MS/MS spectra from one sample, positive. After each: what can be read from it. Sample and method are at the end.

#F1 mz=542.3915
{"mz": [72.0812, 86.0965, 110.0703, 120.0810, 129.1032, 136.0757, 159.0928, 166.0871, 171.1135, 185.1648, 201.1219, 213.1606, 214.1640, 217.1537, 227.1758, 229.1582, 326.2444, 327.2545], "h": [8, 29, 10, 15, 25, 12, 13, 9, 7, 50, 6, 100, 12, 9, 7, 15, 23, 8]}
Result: By mass alone: 171.1135 C8H15N2O2+, 136.0757 C8H10NO+, 120.0810 C8H10N+, 86.0965 C5H12N+, 72.0812 C4H10N+. Often a marker: 86.0965 (leucine or isoleucine immonium); isomers are possible. Retention time: 3.8 min.

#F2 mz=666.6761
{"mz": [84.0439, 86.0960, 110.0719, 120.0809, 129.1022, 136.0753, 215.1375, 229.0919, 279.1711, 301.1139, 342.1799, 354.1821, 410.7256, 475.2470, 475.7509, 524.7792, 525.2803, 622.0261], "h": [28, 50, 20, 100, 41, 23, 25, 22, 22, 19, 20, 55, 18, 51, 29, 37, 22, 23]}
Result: By mass alone: 129.1022 C6H13N2O+, 120.0809 C8H10N+. Often a marker: 120.0809 (phenylalanine immonium); isomers are possible. Retention time: 3.6 min.

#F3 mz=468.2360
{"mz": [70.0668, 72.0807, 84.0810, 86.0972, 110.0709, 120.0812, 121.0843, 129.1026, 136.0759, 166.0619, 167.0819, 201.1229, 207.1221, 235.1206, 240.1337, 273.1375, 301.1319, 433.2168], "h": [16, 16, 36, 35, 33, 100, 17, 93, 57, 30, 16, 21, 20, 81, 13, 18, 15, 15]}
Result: By mass alone: 167.0819 C8H11N2O2+, 136.0759 C8H10NO+, 129.1026 C6H13N2O+, 120.0812 C8H10N+, 84.0810 C5H10N+, 72.0807 C4H10N+. Often a marker: 136.0759 (tyrosine immonium), 120.0812 (phenylalanine immonium), 84.0810 (lysine or pipecolate immonium); isomers are possible. Retention time: 3.3 min.

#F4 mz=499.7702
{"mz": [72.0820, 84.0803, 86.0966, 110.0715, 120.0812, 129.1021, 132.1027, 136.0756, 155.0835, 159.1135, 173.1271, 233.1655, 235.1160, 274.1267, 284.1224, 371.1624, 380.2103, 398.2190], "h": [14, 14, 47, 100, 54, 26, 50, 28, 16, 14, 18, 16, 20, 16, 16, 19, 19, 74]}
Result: By mass alone: 159.1135 C7H15N2O2+, 136.0756 C8H10NO+, 129.1021 C6H13N2O+, 120.0812 C8H10N+, 110.0715 C5H8N3+, 86.0966 C5H12N+. Often a marker: 136.0756 (tyrosine immonium), 120.0812 (phenylalanine immonium), 110.0715 (histidine immonium); isomers are possible. Retention time: 3.4 min.

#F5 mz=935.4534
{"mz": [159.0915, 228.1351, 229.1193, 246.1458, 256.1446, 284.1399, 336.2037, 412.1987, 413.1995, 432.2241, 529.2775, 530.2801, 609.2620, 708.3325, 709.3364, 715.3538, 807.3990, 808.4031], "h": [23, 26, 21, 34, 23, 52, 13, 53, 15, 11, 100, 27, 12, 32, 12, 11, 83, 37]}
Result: By mass alone: 159.0915 C10H11N2+. Often a marker: 159.0915 (tryptophan immonium); isomers are possible. Retention time: 4.1 min.

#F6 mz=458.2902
{"mz": [120.0808, 129.1005, 396.2904, 414.3018, 415.3062, 416.3138, 458.2910], "h": [5, 4, 6, 100, 29, 5, 43], "ion": ["C8H10N+", "", "C26H38NO2+ loss of CH2O3", "C26H40NO3+ loss of CO2", "", "", "C27H40NO5+ precursor"]}
Result: Ion formula probably C27H40NO5+. Retention time: 3.9 min.

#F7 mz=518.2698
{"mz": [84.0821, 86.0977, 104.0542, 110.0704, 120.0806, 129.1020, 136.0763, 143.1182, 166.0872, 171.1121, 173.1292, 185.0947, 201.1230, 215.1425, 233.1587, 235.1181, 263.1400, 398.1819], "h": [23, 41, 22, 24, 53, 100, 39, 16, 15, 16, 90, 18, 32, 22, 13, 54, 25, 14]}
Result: By mass alone: 173.1292 C8H17N2O2+, 143.1182 C7H15N2O+, 136.0763 C8H10NO+, 129.1020 C6H13N2O+, 120.0806 C8H10N+. Often a marker: 136.0763 (tyrosine immonium), 120.0806 (phenylalanine immonium); isomers are possible. Retention time: 3.5 min.

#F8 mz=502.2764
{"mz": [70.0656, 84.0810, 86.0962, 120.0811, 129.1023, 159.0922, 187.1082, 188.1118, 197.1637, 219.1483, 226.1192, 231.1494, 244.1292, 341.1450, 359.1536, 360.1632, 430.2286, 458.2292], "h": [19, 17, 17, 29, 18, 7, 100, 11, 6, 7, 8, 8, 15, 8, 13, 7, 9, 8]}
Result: By mass alone: 159.0922 C10H11N2+, 129.1023 C6H13N2O+, 120.0811 C8H10N+, 86.0962 C5H12N+, 84.0810 C5H10N+, 70.0656 C4H8N+. Often a marker: 120.0811 (phenylalanine immonium), 86.0962 (leucine or isoleucine immonium), 84.0810 (lysine or pipecolate immonium); isomers are possible. Retention time: 3.6 min.

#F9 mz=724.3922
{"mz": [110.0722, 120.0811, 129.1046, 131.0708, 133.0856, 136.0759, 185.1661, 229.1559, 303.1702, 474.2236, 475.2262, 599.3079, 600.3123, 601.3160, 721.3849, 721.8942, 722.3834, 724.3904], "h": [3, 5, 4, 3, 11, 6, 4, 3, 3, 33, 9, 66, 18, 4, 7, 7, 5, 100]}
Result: By mass alone: 136.0759 C8H10NO+, 120.0811 C8H10N+. Retention time: 4.0 min.

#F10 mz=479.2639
{"mz": [99.0438, 145.1004, 157.1011, 183.1161, 187.1471, 207.1373, 225.1268, 229.1580, 247.1705, 299.2018, 323.1690, 383.2227, 401.2291, 407.2200, 425.2299, 433.2607, 443.2420, 461.2511], "h": [52, 31, 24, 33, 25, 24, 33, 33, 100, 25, 27, 25, 27, 48, 38, 29, 33, 54], "ion": ["C5H7O2+", "C11H13+", "C12H13+", "C14H15+", "", "C13H19O2+", "C16H17O+", "C16H21O+", "C16H23O2+", "C20H27O2+", "", "C24H31O4+ loss of C2H8O4", "", "", "", "", "", ""]}
Result: Likely formula C26H38O8 ([M+H]+, ion C26H39O8+). Retention time: 4.2 min.
Ranked candidates for C26H38O8 [M+H]+: C=C1CC2C(C)(CCC(=O)O)C(C(C)(C)O)CCC2(C)C2C(=O)OC(C)(C(=O)OC)C(=O)C12C, p=18%; C=C1CC2C(C)(CCC(=O)O)C(C(C)(C)O)CCC2(C)C2(C(=O)OC)C(=O)C(C)(O)C(=O)C12C, p=4%; other, p=78%

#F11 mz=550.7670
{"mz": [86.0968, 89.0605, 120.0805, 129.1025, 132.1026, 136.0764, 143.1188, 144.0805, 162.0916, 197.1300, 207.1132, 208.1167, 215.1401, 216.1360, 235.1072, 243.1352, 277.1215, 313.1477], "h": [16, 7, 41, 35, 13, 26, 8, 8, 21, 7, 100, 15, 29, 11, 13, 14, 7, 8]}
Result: By mass alone: 144.0805 C10H10N+, 136.0764 C8H10NO+, 132.1026 C6H14NO2+, 129.1025 C6H13N2O+, 120.0805 C8H10N+, 86.0968 C5H12N+. Often a marker: 136.0764 (tyrosine immonium), 120.0805 (phenylalanine immonium), 86.0968 (leucine or isoleucine immonium); isomers are possible. Retention time: 3.3 min.

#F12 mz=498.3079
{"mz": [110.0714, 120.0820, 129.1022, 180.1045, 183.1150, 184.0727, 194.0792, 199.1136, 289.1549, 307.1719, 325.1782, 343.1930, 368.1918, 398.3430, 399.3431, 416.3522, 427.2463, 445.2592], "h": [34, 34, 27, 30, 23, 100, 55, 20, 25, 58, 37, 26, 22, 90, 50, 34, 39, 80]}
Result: By mass alone: 129.1022 C6H13N2O+, 110.0714 C5H8N3+. Often a marker: 110.0714 (histidine immonium); isomers are possible. Retention time: 4.1 min.

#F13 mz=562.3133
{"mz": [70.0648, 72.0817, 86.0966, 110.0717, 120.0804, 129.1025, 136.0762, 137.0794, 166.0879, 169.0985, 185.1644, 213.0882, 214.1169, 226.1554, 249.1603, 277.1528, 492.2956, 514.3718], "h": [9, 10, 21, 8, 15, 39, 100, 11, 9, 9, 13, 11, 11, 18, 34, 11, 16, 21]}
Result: By mass alone: 136.0762 C8H10NO+, 129.1025 C6H13N2O+, 110.0717 C5H8N3+, 86.0966 C5H12N+, 70.0648 C4H8N+. Often a marker: 136.0762 (tyrosine immonium), 86.0966 (leucine or isoleucine immonium); isomers are possible. Retention time: 3.7 min.

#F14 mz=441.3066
{"mz": [72.0806, 84.0823, 86.0966, 102.0558, 110.0739, 120.0806, 129.1026, 136.0755, 166.0867, 185.1648, 199.1808, 204.1012, 215.1395, 227.1768, 229.1545, 230.1591, 231.1123, 249.1233], "h": [13, 16, 36, 9, 9, 100, 31, 32, 15, 25, 25, 9, 37, 12, 48, 11, 32, 32], "ion": ["C4H10N+", "", "C5H12N+", "C4H8NO2+", "", "C8H10N+", "C6H13N2O+", "C8H10NO+", "C9H12NO2+", "C10H21N2O+", "C11H23N2O+", "", "C10H19N2O3+", "", "C11H21N2O3+", "", "C13H15N2O2+", ""]}
Result: Likely formula C22H40N4O5 ([M+H]+, ion C22H41N4O5+). Retention time: 3.4 min.

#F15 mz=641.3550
{"mz": [86.0972, 126.0912, 150.0911, 168.1019, 196.0980, 275.1768, 293.1871, 303.1699, 321.1805, 322.1846, 388.2228, 484.2433, 485.2495, 498.2630, 499.2617, 513.3105, 591.3202, 638.3945], "h": [16, 17, 18, 72, 31, 29, 18, 56, 100, 17, 17, 62, 22, 27, 15, 23, 19, 33], "ion": ["C5H12N+", "C7H12NO+", "C9H12NO+", "C9H14NO2+", "C10H14NO3+", "C16H23N2O2+", "C16H25N2O3+", "C17H23N2O3+", "C17H25N2O4+", "", "C21H30N3O4+", "", "", "C29H38O7+•", "", "C33H41N2O3+", "C33H43N4O6+ loss of CH6O2", ""]}
Result: Ion formula probably C34H49N4O8+. This ion alone may not settle the call. Retention time: 3.9 min.

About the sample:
Sample origin: Homo sapiens
MS platform: maXis
Preparation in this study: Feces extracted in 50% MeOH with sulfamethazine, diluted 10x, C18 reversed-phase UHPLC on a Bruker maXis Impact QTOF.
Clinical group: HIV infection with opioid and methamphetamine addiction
Treatment: with buffer
Extract: 50% methanol
Method: C18 RP-UHPLC, Bruker maXis Impact
Material: feces
Title: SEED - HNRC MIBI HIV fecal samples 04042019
Tags: CMI, SEED, HIV, fecal, Human
